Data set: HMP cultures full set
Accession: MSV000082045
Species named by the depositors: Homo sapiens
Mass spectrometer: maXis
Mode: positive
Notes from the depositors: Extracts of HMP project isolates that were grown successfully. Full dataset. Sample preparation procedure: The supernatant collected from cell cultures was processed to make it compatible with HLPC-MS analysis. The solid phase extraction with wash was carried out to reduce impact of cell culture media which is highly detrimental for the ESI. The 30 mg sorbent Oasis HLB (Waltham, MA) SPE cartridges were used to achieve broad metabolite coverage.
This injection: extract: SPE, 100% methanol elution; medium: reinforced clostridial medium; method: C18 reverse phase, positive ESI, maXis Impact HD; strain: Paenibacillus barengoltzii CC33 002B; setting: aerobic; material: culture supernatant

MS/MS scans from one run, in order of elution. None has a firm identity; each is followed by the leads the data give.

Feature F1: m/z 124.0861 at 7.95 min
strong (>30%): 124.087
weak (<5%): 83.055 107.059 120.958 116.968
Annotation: The ion is C6H10N3+. This scan alone may not settle the call.

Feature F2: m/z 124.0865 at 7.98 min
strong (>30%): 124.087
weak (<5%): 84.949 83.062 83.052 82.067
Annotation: The ion is C6H10N3+. This scan alone may not settle the call.

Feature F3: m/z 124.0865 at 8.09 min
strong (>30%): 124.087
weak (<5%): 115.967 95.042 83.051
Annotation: Tentative composition C6H10N3+.

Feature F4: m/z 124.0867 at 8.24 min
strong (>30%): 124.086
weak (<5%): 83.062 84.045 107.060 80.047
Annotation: The ion is C6H10N3+. This scan alone may not settle the call.

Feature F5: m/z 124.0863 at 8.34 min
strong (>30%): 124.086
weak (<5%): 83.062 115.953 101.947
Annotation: Tentative composition C6H10N3+.

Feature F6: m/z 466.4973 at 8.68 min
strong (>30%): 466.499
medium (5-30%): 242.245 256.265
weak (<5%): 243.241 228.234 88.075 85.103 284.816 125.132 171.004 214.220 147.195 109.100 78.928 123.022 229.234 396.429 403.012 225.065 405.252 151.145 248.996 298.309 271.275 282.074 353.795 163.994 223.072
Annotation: Tentative composition C31H64NO+.

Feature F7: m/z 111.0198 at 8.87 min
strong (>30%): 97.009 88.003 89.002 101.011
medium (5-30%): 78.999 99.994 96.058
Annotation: Tentative composition C2H8O3P+. This scan alone may not settle the call. Much of the strong signal is not assigned to this ion.

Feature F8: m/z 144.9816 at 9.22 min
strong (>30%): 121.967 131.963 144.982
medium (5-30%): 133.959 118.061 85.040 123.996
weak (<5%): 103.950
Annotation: Reads as inorganic or metal-containing ion. Confidence 0.80.
